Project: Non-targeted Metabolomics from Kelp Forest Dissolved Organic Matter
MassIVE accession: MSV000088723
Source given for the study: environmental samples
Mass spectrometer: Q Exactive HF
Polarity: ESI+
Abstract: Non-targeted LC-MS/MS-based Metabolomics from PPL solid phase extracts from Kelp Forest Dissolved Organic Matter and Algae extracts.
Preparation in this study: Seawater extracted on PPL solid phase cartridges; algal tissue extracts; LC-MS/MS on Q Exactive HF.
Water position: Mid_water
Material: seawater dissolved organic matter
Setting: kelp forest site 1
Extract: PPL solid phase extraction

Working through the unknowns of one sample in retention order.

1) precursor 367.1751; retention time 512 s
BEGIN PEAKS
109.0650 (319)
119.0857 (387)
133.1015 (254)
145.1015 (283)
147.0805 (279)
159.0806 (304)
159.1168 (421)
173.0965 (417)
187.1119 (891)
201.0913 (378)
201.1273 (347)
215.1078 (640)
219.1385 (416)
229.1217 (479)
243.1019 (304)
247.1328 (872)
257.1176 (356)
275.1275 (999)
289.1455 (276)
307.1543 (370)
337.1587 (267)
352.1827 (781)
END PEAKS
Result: Ion C19H27O7+, likely [M+H]+ of C19H26O7; structure open. (p = 0.85).
Peak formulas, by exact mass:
307.1543 C17H23O5+ loss of C2H4O2
275.1275 C16H19O4+ loss of C3H8O3
257.1176 C16H17O3+ loss of C3H10O4
247.1328 C15H19O3+ loss of C4H8O4
219.1385 C14H19O2+ loss of C5H8O5
215.1078 C14H15O2+ loss of C5H12O5
201.1273 C14H17O+ loss of C5H10O6
201.0913 C13H13O2+ loss of C6H14O5
187.1119 C13H15O+ loss of C6H12O6
173.0965 C12H13O+ loss of C7H14O6
159.1168 C12H15+
159.0806 C11H11O+
147.0805 C10H11O+
145.1015 C11H13+
133.1015 C10H13+
119.0857 C9H11+
109.0650 C7H9O+

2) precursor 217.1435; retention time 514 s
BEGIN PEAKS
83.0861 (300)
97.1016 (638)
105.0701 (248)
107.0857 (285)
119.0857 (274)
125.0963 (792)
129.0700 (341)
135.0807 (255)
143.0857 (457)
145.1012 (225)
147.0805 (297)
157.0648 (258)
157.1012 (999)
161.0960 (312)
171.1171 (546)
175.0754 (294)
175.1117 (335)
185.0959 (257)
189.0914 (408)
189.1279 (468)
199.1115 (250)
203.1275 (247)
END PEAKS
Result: Ion C11H21O4+, likely [M+H]+ of C11H20O4; structure open.

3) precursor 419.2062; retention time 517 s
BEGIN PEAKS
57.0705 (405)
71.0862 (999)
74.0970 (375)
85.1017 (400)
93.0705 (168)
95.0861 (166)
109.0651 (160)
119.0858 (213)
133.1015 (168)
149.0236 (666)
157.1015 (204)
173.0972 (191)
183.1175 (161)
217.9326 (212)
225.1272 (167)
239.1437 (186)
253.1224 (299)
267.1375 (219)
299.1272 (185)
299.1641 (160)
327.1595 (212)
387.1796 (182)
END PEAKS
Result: Best ion formula, uncertain: C23H31O7+. (p = 0.59).
Peak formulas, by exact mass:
327.1595 C20H23O4+ loss of C3H8O3
299.1641 C19H23O3+ loss of C4H8O4
267.1375 C18H19O2+ loss of C5H12O5
253.1224 C17H17O2+ loss of C6H14O5
239.1437 C17H19O+ loss of C6H12O6
225.1272 C16H17O+ loss of C7H14O6
183.1175 C14H15+
173.0972 C12H13O+
157.1015 C12H13+
149.0236 C8H5O3+
133.1015 C10H13+
119.0858 C9H11+
109.0651 C7H9O+
95.0861 C7H11+
93.0705 C7H9+
85.1017 C6H13+
71.0862 C5H11+
57.0705 C4H9+

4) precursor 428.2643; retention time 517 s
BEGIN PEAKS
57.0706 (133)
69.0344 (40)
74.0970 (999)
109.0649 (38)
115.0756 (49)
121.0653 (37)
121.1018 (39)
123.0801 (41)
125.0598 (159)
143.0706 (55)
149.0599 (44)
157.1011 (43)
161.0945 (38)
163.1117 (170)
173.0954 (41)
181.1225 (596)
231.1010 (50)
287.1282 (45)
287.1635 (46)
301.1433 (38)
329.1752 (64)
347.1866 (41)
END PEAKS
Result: Best ion formula, uncertain: C22H38NO7+. Another ion of the same compound would help confirm this. (p = 0.87).
Peak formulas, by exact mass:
347.1866 C20H27O5+ loss of C2H11NO2
329.1752 C20H25O4+ loss of C2H13NO3
181.1225 C11H17O2+
173.0954 C12H13O+
163.1117 C11H15O+
157.1011 C12H13+
149.0599 C9H9O2+
143.0706 C7H11O3+
125.0598 C7H9O2+
123.0801 C8H11O+
115.0756 C6H11O2+
69.0344 C4H5O+
57.0706 C4H9+

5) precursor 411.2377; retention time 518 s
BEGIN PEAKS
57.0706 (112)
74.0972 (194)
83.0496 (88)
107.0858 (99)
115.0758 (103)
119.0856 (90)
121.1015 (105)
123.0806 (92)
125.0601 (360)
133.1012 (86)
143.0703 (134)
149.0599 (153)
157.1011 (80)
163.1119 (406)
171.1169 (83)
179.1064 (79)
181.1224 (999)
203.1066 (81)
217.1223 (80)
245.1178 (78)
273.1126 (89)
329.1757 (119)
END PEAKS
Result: Ion C22H35O7+, likely [M+H]+ of C22H34O7; structure open. (p = 0.86).
Peak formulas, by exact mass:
329.1757 C20H25O4+ loss of C2H10O3
217.1223 C14H17O2+ loss of C8H18O5
203.1066 C13H15O2+
181.1224 C11H17O2+
179.1064 C11H15O2+
171.1169 C13H15+
163.1119 C11H15O+
157.1011 C12H13+
149.0599 C9H9O2+
143.0703 C7H11O3+
133.1012 C10H13+
125.0601 C7H9O2+
123.0806 C8H11O+
121.1015 C9H13+
119.0856 C9H11+
115.0758 C6H11O2+
107.0858 C8H11+
83.0496 C5H7O+
57.0706 C4H9+

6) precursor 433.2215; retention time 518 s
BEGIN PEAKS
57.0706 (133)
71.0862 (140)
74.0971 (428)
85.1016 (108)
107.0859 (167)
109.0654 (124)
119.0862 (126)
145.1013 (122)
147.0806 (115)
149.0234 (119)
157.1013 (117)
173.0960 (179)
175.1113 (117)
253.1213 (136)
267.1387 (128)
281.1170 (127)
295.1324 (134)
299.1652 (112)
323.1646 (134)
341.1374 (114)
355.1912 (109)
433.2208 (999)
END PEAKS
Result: Best ion formula, uncertain: C22H34NaO7+. Another ion of the same compound would help confirm this. (p = 0.73).
Peak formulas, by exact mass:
433.2208 precursor
355.1912 C22H27O4+ loss of H7NaO3
323.1646 C21H23O3+ loss of CH11NaO4
299.1652 C19H23O3+ loss of C3H11NaO4
295.1324 C19H19O3+ loss of C3H15NaO4
175.1113 C12H15O+
173.0960 C12H13O+
157.1013 C12H13+
149.0234 C8H5O3+
147.0806 C10H11O+
145.1013 C11H13+
119.0862 C9H11+
109.0654 C7H9O+
107.0859 C8H11+
85.1016 C6H13+
71.0862 C5H11+
57.0706 C4H9+

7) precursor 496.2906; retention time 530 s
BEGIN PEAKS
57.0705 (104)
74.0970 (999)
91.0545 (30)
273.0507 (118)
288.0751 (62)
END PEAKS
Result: By mass alone: 74.0970 C4H12N+. Formula candidates: C26H42NO8+ (score 0.49, explains 57%).

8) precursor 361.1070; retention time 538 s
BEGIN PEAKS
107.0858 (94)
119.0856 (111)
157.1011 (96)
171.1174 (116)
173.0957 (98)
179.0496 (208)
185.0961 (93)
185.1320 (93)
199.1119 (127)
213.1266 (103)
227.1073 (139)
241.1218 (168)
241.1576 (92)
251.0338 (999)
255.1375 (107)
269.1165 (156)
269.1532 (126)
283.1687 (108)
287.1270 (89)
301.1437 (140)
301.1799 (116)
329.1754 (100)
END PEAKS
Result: By mass alone: 171.1174 C13H15+, 157.1011 C12H13+, 119.0856 C9H11+, 107.0858 C8H11+.

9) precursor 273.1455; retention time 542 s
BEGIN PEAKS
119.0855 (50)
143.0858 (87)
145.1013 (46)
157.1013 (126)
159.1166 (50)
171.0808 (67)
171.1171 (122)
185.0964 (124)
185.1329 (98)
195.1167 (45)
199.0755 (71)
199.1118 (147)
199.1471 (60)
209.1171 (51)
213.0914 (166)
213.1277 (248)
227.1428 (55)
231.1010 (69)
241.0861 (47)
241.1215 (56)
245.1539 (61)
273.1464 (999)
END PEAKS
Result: Best ion formula, uncertain: C15H22NaO3+. (p = 0.52).
Peak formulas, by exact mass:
273.1464 precursor
213.1277 C15H17O+ loss of H5NaO2
209.1171 C12H17O3+ loss of C3H5Na
199.1118 C14H15O+ loss of CH7NaO2
195.1167 C15H15+ loss of H7NaO3
185.1329 C14H17+ loss of CH5NaO3
185.0964 C13H13O+ loss of C2H9NaO2
171.1171 C13H15+ loss of C2H7NaO3
171.0808 C12H11O+ loss of C3H11NaO2
159.1166 C12H15+ loss of C3H7NaO3
157.1013 C12H13+ loss of C3H9NaO3
145.1013 C11H13+ loss of C4H9NaO3
143.0858 C11H11+ loss of C4H11NaO3
119.0855 C9H11+ loss of C6H11NaO3

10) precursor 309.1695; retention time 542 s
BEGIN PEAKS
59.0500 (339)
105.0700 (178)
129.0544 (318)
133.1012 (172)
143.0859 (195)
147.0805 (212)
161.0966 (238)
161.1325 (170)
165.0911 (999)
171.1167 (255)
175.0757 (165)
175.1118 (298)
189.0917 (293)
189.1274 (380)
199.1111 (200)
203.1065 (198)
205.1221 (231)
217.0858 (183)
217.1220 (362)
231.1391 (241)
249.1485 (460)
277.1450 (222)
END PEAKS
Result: Ion C17H25O5+, likely [M+H]+ of C17H24O5; structure open. (p = 0.85).
Peak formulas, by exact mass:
249.1485 C15H21O3+ loss of C2H4O2
231.1391 C15H19O2+ loss of C2H6O3
217.1220 C14H17O2+ loss of C3H8O3
205.1221 C13H17O2+ loss of C4H8O3
203.1065 C13H15O2+ loss of C4H10O3
189.1274 C13H17O+ loss of C4H8O4
189.0917 C12H13O2+ loss of C5H12O3
175.1118 C12H15O+ loss of C5H10O4
175.0757 C11H11O2+ loss of C6H14O3
171.1167 C13H15+ loss of C4H10O5
165.0911 C10H13O2+ loss of C7H12O3
161.1325 C12H17+ loss of C5H8O5
161.0966 C11H13O+ loss of C6H12O4
147.0805 C10H11O+ loss of C7H14O4
143.0859 C11H11+ loss of C6H14O5
133.1012 C10H13+ loss of C7H12O5
129.0544 C6H9O3+ loss of C11H16O2
105.0700 C8H9+
59.0500 C3H7O+

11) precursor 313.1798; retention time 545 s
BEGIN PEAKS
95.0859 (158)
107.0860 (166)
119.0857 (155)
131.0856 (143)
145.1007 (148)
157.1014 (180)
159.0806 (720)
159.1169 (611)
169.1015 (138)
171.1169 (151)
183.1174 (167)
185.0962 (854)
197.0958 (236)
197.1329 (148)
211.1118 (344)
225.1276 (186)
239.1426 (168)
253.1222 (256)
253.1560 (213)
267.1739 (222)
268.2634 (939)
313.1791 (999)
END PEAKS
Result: Ion formula C20H25O3+; adduct and structure open. (p = 1.00).
Peak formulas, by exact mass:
313.1791 precursor
267.1739 C19H23O+ loss of CH2O2
253.1222 C17H17O2+ loss of C3H8O
239.1426 C17H19O+ loss of C3H6O2
225.1276 C16H17O+ loss of C4H8O2
211.1118 C15H15O+ loss of C5H10O2
197.1329 C15H17+ loss of C5H8O3
197.0958 C14H13O+ loss of C6H12O2
185.0962 C13H13O+ loss of C7H12O2
183.1174 C14H15+ loss of C6H10O3
171.1169 C13H15+ loss of C7H10O3
169.1015 C13H13+ loss of C7H12O3
159.1169 C12H15+ loss of C8H10O3
159.0806 C11H11O+ loss of C9H14O2
157.1014 C12H13+ loss of C8H12O3
145.1007 C11H13+ loss of C9H12O3
131.0856 C10H11+ loss of C10H14O3
119.0857 C9H11+ loss of C11H14O3
107.0860 C8H11+
95.0859 C7H11+

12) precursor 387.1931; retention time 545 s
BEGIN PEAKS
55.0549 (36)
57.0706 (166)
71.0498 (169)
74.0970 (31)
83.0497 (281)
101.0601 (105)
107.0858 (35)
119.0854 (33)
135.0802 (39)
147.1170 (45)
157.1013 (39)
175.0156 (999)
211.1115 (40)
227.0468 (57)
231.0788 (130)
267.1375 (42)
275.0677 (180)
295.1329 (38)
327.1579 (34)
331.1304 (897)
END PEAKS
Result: Best ion formula, uncertain: C21H27N2O5+. (p = 0.75).
Peak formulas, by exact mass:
331.1304 C17H19N2O5+ loss of C4H8
275.0677 C13H11N2O5+ loss of C8H16
267.1375 C18H19O2+ loss of C3H8N2O3
211.1115 C15H15O+ loss of C6H12N2O4
147.1170 C11H15+
101.0601 C5H9O2+
83.0497 C5H7O+
71.0498 C4H7O+
57.0706 C4H9+

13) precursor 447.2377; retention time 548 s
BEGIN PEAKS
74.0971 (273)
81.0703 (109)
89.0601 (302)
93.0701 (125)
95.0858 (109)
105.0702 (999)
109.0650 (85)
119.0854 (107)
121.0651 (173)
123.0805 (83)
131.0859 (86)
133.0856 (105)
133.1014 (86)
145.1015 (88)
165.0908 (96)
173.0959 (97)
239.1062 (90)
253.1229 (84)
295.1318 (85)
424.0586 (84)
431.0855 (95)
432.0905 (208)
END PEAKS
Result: Ion C25H35O7+, likely [M+H]+ of C25H34O7; structure open. (p = 0.71).
Chance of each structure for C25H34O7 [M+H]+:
CCOC1CC2C(C)=C(OC)C(=O)C3C2(C)C(CC2C(C)=CC(=O)C(OC(C)=O)C23C)O1: 0.08
Acetylstrophanthidin, CC(=O)OC1CCC2(C=O)C3CCC4(C)C(C5=CC(=O)OC5)CCC4(O)C3CCC2(O)C1: 0.04
other: 0.88
Peak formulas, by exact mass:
253.1229 C17H17O2+ loss of C8H18O5
239.1062 C16H15O2+
173.0959 C12H13O+
165.0908 C10H13O2+
145.1015 C11H13+
133.1014 C10H13+
131.0859 C10H11+
123.0805 C8H11O+
121.0651 C8H9O+
119.0854 C9H11+
109.0650 C7H9O+
105.0702 C8H9+
95.0858 C7H11+
93.0701 C7H9+
81.0703 C6H9+

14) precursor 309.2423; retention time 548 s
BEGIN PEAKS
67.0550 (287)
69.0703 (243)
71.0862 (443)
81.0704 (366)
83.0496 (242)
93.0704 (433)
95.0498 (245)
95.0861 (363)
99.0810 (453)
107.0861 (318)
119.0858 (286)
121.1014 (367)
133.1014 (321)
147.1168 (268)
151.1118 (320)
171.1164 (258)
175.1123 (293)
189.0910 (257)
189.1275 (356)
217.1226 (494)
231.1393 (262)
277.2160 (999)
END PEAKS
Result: Ion C19H33O3+, likely [M+H]+ of C19H32O3; structure open. (p = 0.83).
Peak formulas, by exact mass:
277.2160 C18H29O2+ loss of CH4O
151.1118 C10H15O+ loss of C9H18O2
147.1168 C11H15+ loss of C8H18O3
133.1014 C10H13+ loss of C9H20O3
121.1014 C9H13+ loss of C10H20O3
119.0858 C9H11+ loss of C10H22O3
107.0861 C8H11+
99.0810 C6H11O+
95.0861 C7H11+
95.0498 C6H7O+
93.0704 C7H9+
83.0496 C5H7O+
81.0704 C6H9+
71.0862 C5H11+
69.0703 C5H9+
67.0550 C5H7+

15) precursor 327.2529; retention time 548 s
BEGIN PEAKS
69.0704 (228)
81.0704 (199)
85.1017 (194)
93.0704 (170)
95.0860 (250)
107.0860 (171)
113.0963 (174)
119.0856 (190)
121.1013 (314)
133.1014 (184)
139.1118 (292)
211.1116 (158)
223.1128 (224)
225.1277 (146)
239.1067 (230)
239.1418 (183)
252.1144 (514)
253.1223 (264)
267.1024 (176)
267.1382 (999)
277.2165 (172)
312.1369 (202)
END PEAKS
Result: Ion C19H35O4+, likely [M+H]+ of C19H34O4; structure open.

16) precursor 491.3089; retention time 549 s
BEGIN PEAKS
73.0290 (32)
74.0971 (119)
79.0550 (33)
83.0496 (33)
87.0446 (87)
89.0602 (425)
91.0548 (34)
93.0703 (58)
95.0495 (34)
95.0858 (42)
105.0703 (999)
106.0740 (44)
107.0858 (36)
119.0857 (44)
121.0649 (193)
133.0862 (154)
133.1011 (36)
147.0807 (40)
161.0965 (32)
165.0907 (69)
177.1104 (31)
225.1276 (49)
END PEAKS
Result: By mass alone: 133.0862 C6H13O3+, 121.0649 C8H9O+, 105.0703 C8H9+, 93.0703 C7H9+, 89.0602 C4H9O2+, 87.0446 C4H7O2+. Often a marker: 133.0862 (polyethylene glycol unit), 89.0602 (polyethylene glycol unit); isomers are possible.

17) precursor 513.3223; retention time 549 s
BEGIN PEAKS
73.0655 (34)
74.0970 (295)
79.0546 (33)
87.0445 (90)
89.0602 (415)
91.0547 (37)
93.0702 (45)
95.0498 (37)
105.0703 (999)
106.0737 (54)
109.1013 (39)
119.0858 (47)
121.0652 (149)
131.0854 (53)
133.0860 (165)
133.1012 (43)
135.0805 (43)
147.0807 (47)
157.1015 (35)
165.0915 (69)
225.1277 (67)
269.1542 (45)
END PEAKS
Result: By mass alone: 165.0915 C10H13O2+, 133.0860 C6H13O3+, 131.0854 C10H11+, 121.0652 C8H9O+, 105.0703 C8H9+, 89.0602 C4H9O2+, 87.0445 C4H7O2+, 74.0970 C4H12N+. Often a marker: 133.0860 (polyethylene glycol unit), 89.0602 (polyethylene glycol unit); isomers are possible.

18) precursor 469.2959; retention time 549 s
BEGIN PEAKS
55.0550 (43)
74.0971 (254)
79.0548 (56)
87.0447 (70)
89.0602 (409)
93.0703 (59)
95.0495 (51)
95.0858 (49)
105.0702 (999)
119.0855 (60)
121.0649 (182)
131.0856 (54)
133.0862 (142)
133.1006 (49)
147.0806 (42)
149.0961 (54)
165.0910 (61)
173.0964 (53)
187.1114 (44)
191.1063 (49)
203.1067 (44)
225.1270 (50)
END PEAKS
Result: By mass alone: 149.0961 C10H13O+, 133.0862 C6H13O3+, 131.0856 C10H11+, 121.0649 C8H9O+, 119.0855 C9H11+, 105.0702 C8H9+, 95.0495 C6H7O+, 93.0703 C7H9+, 89.0602 C4H9O2+, 79.0548 C6H7+. Often a marker: 89.0602 (polyethylene glycol unit); isomers are possible.

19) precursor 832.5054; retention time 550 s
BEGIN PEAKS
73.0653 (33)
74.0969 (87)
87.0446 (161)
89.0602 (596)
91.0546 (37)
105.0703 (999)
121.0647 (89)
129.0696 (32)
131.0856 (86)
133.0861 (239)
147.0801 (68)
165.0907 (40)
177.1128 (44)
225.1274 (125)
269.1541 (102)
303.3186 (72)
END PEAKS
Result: Ion C42H74NO15+, likely [M+NH4]+ of C42H70O15; structure open. (p = 0.80).
Peak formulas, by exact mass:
269.1541 C18H21O2+
225.1274 C16H17O+
177.1128 C8H17O4+
165.0907 C10H13O2+
147.0801 C10H11O+
133.0861 C6H13O3+
131.0856 C10H11+
121.0647 C8H9O+
105.0703 C8H9+
89.0602 C4H9O2+
87.0446 C4H7O2+

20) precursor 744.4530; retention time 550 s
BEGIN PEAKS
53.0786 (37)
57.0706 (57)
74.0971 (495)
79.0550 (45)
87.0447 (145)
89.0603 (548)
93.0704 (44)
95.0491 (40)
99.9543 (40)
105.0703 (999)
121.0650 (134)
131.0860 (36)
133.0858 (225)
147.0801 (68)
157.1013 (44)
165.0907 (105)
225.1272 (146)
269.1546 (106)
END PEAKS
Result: Best ion formula, uncertain: C38H66NO13+. (p = 0.89).
Peak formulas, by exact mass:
269.1546 C18H21O2+
225.1272 C16H17O+
165.0907 C10H13O2+
157.1013 C12H13+
147.0801 C10H11O+
133.0858 C6H13O3+
121.0650 C8H9O+
105.0703 C8H9+
95.0491 C6H7O+
93.0704 C7H9+
89.0603 C4H9O2+
87.0447 C4H7O2+
79.0550 C6H7+
57.0706 C4H9+

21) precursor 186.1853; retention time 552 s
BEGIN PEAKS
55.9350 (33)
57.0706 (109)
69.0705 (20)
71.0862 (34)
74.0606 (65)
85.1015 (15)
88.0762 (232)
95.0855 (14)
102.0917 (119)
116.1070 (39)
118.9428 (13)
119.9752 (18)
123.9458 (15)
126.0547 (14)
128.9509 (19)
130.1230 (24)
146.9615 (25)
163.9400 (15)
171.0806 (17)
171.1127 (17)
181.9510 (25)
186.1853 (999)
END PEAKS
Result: [M+H]+ of C11H23NO; probably undecanamide, CCCCCCCCCCC(N)=O or a near isomer. Likely class: Fatty Acyls. (p = 0.71).
Chance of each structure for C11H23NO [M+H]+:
undecanamide, CCCCCCCCCCC(N)=O: 0.71
other: 0.29
Peak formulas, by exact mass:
186.1853 precursor
130.1230 C7H16NO+ loss of C4H8
116.1070 C6H14NO+ loss of C5H10
102.0917 C5H12NO+ loss of C6H12
95.0855 C7H11+ loss of C4H13NO
88.0762 C4H10NO+ loss of C7H14
85.1015 C6H13+ loss of C5H11NO
74.0606 C3H8NO+ loss of C8H16
71.0862 C5H11+ loss of C6H13NO
69.0705 C5H9+ loss of C6H15NO
57.0706 C4H9+ loss of C7H15NO

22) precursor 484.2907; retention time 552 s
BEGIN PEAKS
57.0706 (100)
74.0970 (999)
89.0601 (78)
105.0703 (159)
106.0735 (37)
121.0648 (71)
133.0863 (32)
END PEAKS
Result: Formula candidates: C25H42NO8+ (score 0.75, explains 73%). If C25H42NO8+: peaks explained: 121.0648 C8H9O+, 105.0703 C8H9+, 89.0601 C4H9O2+, 57.0706 C4H9+.
